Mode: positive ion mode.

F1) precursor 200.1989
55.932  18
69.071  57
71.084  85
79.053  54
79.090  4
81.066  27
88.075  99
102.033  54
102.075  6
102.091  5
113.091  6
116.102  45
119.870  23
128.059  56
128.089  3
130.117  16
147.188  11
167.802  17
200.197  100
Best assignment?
By mass alone: 88.075 C4H10NO+, 71.084 C5H11+. Formula: undetermined. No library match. RT 31.3 min.

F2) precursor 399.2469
55.054  41 "C4H7+"
55.085  4
56.055  8
57.069  82 "C4H9+"
59.048  22 "C3H7O+"
83.085  92 "C6H11+"
89.058  15 "C4H9O2+"
97.062  8
98.986  15
99.024  3
101.093  31
102.073  8
119.083  15
125.136  13
143.006  28
144.013  15
147.113  5
159.112  16
161.131  8 "C12H17+"
186.031  9
199.072  100
199.132  6 "C11H19O3+"
200.070  7
271.148  15
283.260  15
299.153  11
300.161  13
360.287  13
What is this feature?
[M+H]+ of C18H39O7P; best candidate, uncertain: Tri(butoxyethyl)phosphate, CCCCOCCOP(=O)(OCCOCCCC)OCCOCCCC. This scan alone may not settle the call. Estimated probability 0.58. RT 30.9 min.
Candidates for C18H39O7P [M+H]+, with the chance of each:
- Tri(butoxyethyl)phosphate, CCCCOCCOP(=O)(OCCOCCCC)OCCOCCCC 0.58
- something else 0.42

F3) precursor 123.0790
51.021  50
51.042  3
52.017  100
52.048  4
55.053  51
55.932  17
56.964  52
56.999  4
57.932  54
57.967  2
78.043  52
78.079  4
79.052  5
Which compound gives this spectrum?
Ion formula probably C8H11O+. This scan alone may not settle the call. Some main peaks are unassigned, so the spectrum may be mixed. RT 30.5 min.

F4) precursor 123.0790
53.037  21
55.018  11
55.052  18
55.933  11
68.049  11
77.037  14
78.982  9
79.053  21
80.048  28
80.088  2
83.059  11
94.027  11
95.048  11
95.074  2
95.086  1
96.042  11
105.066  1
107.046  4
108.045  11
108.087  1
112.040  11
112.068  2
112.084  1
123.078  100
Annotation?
Ion formula probably C8H11O+. RT 30.7 min.

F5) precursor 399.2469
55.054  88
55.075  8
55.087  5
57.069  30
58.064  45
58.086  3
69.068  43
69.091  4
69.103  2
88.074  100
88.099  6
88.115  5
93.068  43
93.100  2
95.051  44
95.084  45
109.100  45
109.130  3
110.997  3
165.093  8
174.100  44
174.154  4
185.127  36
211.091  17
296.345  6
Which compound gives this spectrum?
Ion formula C18H40O7P+; adduct and structure open. This scan alone may not settle the call. RT 31.1 min.

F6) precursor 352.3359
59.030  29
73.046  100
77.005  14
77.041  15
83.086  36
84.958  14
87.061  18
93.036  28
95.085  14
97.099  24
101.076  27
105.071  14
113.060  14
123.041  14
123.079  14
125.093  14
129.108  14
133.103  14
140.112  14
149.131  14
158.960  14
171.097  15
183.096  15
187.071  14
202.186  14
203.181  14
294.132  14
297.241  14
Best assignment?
By mass alone: 149.131 C11H17+, 97.099 C7H13+, 95.085 C7H11+, 83.086 C6H11+. Formula: undetermined. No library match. RT 30.6 min.

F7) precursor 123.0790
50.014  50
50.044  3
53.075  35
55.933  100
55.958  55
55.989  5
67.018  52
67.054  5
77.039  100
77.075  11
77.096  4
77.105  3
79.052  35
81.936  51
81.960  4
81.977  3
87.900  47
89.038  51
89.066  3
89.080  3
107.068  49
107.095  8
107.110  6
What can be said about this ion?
Ion formula probably C8H11O+. Some main peaks are unassigned, so the spectrum may be mixed. RT 30.8 min.

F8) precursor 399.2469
55.053  37 "C4H7+"
57.069  100 "C4H9+ from *CCCC"
94.076  16
95.083  16
109.099  32
116.992  17
125.096  16 "C8H13O+"
143.005  10
149.092  10
224.027  6
Annotation?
[M+H]+ of C18H39O7P, probably Tri(butoxyethyl)phosphate, CCCCOCCOP(=O)(OCCOCCCC)OCCOCCCC. Estimated probability 0.87. RT 30.9 min.
Candidates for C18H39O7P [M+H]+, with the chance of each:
- Tri(butoxyethyl)phosphate, CCCCOCCOP(=O)(OCCOCCCC)OCCOCCCC 0.87
- something else 0.13

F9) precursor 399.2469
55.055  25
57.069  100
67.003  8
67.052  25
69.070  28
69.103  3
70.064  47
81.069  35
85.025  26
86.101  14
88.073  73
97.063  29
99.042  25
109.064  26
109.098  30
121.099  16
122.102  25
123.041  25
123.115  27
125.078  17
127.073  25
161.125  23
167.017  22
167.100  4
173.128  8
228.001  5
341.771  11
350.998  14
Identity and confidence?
By mass alone: 123.115 C9H15+, 81.069 C6H9+, 70.064 C4H8N+, 57.069 C4H9+, 55.055 C4H7+. Possible markers: 70.064 (proline immonium). Formula: undetermined. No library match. RT 31.2 min.

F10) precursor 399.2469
55.054  54 "C4H7+"
55.085  4
57.069  100 "C4H9+"
58.074  18
81.068  17
98.983  35 "H4O4P+"
109.126  5
127.034  20
127.110  2
265.245  10
301.749  4
380.292  8
Identity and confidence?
[M+H]+ of C18H39O7P; best candidate, uncertain: Tri(butoxyethyl)phosphate, CCCCOCCOP(=O)(OCCOCCCC)OCCOCCCC. This scan alone may not settle the call. Estimated probability 0.58. RT 30.9 min.
Candidates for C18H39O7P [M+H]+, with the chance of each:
- Tri(butoxyethyl)phosphate, CCCCOCCOP(=O)(OCCOCCCC)OCCOCCCC 0.58
- tris[2-(2-methylpropoxy)ethyl] phosphate, CC(C)COCCOP(=O)(OCCOCC(C)C)OCCOCC(C)C 0.07
- tris[2-[(2-methylpropan-2-yl)oxy]ethyl] phosphate, CC(C)(C)OCCOP(=O)(OCCOC(C)(C)C)OCCOC(C)(C)C 0.03
- tris(4-ethoxybutyl) phosphate, CCOCCCCOP(=O)(OCCCCOCC)OCCCCOCC 0.03
- something else 0.29

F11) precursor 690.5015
55.053  9 "C4H7+"
57.069  27 "C4H9+"
67.055  15
69.067  13
71.085  26 "C5H11+"
81.070  44 "C6H9+"
83.084  18 "C6H11+"
85.100  31 "C6H13+"
88.075  16 "C4H10NO+"
95.048  10 "C6H7O+"
95.085  28 "C7H11+"
97.100  20 "C7H13+"
101.066  17
109.099  22 "C8H13+"
111.116  18 "C8H15+"
121.100  13 "C9H13+"
122.103  10
123.117  29 "C9H15+"
125.130  10 "C9H17+"
146.980  10
239.240  10
283.281  10
313.271  20 "C19H37O3+"
363.246  9
461.328  9
549.485  100 "C35H65O4+"
550.488  29
551.488  12
Best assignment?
Ion C37H73NO8P+, likely [M+H]+ of C37H72NO8P; structure open. Class: Glycerophospholipids. Estimated probability 0.98. RT 30.7 min.

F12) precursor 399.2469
55.054  51 "C4H7+"
57.069  100 "C4H9+"
66.985  7
88.076  25
88.105  2
98.984  25 "H4O4P+"
109.063  50 "C7H9O+"
111.109  5
123.079  14 "C8H11O+"
126.129  3
173.059  25
195.192  6
266.803  4
285.814  7
289.996  3
Identity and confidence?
[M+H]+ of C18H39O7P; best candidate, uncertain: Tri(butoxyethyl)phosphate, CCCCOCCOP(=O)(OCCOCCCC)OCCOCCCC. Estimated probability 0.54. RT 31.0 min.
Candidates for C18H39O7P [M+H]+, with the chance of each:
- Tri(butoxyethyl)phosphate, CCCCOCCOP(=O)(OCCOCCCC)OCCOCCCC 0.54
- tris[2-[(2-methylpropan-2-yl)oxy]ethyl] phosphate, CC(C)(C)OCCOP(=O)(OCCOC(C)(C)C)OCCOC(C)(C)C 0.08
- tris[2-(2-methylpropoxy)ethyl] phosphate, CC(C)COCCOP(=O)(OCCOCC(C)C)OCCOCC(C)C 0.06
- something else 0.32

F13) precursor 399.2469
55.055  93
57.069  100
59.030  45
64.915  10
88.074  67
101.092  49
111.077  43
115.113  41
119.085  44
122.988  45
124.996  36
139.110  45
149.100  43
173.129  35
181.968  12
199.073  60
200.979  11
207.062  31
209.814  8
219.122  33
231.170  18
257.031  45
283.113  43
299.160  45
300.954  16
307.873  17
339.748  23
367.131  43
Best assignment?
[M+H]+ of C18H39O7P; best candidate, uncertain: Tri(butoxyethyl)phosphate, CCCCOCCOP(=O)(OCCOCCCC)OCCOCCCC. Some main peaks are unassigned, so the spectrum may be mixed. RT 31.0 min.

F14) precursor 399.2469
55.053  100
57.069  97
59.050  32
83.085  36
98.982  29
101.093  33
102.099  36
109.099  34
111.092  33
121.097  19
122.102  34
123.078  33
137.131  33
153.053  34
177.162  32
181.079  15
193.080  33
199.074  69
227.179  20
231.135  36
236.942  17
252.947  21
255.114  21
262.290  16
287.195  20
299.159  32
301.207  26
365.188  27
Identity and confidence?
[M+H]+ of C18H39O7P; best candidate, uncertain: Tri(butoxyethyl)phosphate, CCCCOCCOP(=O)(OCCOCCCC)OCCOCCCC. RT 31.1 min.

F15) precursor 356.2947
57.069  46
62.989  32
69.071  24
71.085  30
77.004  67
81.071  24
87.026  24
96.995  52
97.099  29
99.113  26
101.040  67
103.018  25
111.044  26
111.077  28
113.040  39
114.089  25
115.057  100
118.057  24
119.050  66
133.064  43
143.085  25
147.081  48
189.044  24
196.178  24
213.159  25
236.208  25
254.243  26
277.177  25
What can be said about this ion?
By mass alone: 143.085 C11H11+, 111.044 C6H7O2+, 97.099 C7H13+, 71.085 C5H11+, 57.069 C4H9+. Formula: undetermined. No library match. RT 30.8 min.

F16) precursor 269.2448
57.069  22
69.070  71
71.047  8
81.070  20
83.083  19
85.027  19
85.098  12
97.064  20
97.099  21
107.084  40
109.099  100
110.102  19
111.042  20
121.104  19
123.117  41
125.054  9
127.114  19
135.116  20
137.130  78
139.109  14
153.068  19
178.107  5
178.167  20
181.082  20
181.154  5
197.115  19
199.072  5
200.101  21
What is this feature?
Ion formula probably C17H33O2+. RT 31.2 min.

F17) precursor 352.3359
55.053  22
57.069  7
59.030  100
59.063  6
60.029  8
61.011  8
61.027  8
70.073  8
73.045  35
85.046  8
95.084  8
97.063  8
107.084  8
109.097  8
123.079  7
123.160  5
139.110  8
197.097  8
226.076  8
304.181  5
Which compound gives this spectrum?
By mass alone: 95.084 C7H11+, 61.027 C2H5O2+, 57.069 C4H9+, 55.053 C4H7+. Formula: undetermined. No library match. RT 30.6 min.

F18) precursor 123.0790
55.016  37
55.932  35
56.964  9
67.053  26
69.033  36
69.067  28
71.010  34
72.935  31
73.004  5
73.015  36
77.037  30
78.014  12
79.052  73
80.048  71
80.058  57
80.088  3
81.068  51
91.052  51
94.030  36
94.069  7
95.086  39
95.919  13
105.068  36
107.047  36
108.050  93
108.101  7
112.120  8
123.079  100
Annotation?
Ion formula probably C8H11O+. Some main peaks are unassigned, so the spectrum may be mixed. RT 30.8 min.

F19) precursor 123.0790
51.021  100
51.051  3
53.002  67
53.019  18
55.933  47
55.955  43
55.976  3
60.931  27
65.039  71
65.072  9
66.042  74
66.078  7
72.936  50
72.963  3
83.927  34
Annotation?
Ion C8H11O+, likely [M+H]+ of C8H10O; structure open. Some main peaks are unassigned, so the spectrum may be mixed. RT 30.7 min.

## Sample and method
Source: Brachypodium distachyon and Pseudomonas fluorescens
MS platform: 6520 Quadrupole Time-of-Flight LC/MS
Preparation in this study: Nutrient solution centrifuged, 1.6 mL dried and redissolved in 100 uL water; 20 uL injected on C18 (Hypersil Gold AQ) column, water/acetonitrile formic acid gradient, Agilent 6520 qTOF, positive mode, m/z 100-1500.
Sample: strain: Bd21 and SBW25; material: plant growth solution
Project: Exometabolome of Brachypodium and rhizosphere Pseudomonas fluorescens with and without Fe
